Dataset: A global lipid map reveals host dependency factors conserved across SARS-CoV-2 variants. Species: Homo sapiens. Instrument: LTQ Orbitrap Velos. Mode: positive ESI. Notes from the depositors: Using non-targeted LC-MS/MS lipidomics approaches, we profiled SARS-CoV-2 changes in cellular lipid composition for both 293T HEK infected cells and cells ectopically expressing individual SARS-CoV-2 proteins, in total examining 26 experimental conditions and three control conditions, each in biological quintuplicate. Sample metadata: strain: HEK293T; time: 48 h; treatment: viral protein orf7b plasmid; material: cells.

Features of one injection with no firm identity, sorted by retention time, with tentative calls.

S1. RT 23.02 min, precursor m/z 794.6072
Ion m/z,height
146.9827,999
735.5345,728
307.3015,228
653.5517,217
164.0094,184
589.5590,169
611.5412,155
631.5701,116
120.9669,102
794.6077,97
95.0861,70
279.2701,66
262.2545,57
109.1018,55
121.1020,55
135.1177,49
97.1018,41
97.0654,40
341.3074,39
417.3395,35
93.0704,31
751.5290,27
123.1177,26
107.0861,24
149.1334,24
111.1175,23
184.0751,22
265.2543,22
A weak lead: PC O-36:2, C44H86NO7P, [M+Na]+. (p = 0.64).
Fragment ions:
- 95.0861 C7H11+
- 97.0654 C6H9O+
- 97.1018 C7H13+
- 109.1018 C8H13+
- 121.1020 C9H13+
- 135.1177 C10H15+
- 146.9827 C2H5NaO4P+
- 164.0094 C2H8NNaO4P+
- 262.2545 C18H32N+
- 279.2701 C19H35O+
- 307.3015 C21H39O+
- 589.5590 C39H73O3+
- 611.5412 C39H72NaO3+
- 631.5701 C41H75O4+
- 735.5345 C41H77NaO7P+
- 794.6077 precursor

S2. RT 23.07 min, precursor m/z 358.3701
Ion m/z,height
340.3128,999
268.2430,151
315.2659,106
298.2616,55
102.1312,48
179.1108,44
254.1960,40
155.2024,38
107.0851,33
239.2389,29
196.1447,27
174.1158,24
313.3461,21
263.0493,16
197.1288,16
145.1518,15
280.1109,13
Best ion formula, uncertain: C22H48NO2+.

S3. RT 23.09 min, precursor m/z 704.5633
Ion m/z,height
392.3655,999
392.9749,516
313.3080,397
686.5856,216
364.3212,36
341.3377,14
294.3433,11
Best ion formula, uncertain: C39H79NO7P+. A better scan would help confirm this.

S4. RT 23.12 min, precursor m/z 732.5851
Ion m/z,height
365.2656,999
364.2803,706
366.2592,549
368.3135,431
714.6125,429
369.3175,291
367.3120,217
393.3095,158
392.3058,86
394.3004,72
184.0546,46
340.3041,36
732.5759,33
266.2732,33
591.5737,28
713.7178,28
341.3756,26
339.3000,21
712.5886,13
Best ion formula, uncertain: C41H81NO7P+. What was isolated is the M+2 isotope of that ion.

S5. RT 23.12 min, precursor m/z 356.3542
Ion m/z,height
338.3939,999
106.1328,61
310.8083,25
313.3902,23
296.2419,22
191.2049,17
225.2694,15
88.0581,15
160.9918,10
Ion formula C22H46NO2+; adduct and structure open. Much of the strong signal is not assigned to this ion.

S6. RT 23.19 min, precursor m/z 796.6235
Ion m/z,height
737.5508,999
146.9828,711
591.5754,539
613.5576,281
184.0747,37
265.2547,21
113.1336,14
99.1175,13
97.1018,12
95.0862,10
Best ion formula, uncertain: C44H88NNaO7P+. Class: Glycerophospholipids. (p = 0.80).
Fragment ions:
- 146.9828 C2H5NaO4P+
- 591.5754 C39H75O3+
- 737.5508 C41H79NaO7P+

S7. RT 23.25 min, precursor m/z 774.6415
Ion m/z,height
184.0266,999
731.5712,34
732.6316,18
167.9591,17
Best ion formula, uncertain: C44H89NO7P+. A better scan would help confirm this.

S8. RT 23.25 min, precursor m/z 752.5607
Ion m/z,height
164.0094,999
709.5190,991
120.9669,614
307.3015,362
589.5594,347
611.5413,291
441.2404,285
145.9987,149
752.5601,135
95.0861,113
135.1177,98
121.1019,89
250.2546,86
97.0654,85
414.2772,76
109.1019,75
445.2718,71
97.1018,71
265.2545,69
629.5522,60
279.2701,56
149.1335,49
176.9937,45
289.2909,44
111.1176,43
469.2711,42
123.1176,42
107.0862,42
C41H80NNaO7P+; most likely C41H80NO7P as [M+Na]+. No structure assigned. Class: Glycerophospholipids. A better scan would help confirm this. (p = 0.81).
Fragment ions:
- 95.0861 C7H11+
- 97.0654 C6H9O+
- 97.1018 C7H13+
- 107.0862 C8H11+
- 109.1019 C8H13+
- 111.1176 C8H15+
- 121.1019 C9H13+
- 123.1176 C9H15+
- 135.1177 C10H15+
- 145.9987 C2H6NNaO3P+
- 149.1335 C11H17+
- 164.0094 C2H8NNaO4P+
- 176.9937 C3H7NaO5P+
- 250.2546 C17H32N+
- 265.2545 C18H33O+
- 279.2701 C19H35O+
- 289.2909 C21H37+
- 307.3015 C21H39O+
- 414.2772 C20H42NNaO4P+
- 441.2404 C21H39NaO6P+
- 445.2718 C21H43NaO6P+
- 469.2711 C23H43NaO6P+
- 589.5594 C39H73O3+
- 611.5413 C39H72NaO3+
- 629.5522 C39H74NaO4+
- 709.5190 C39H75NaO7P+
- 752.5601 precursor
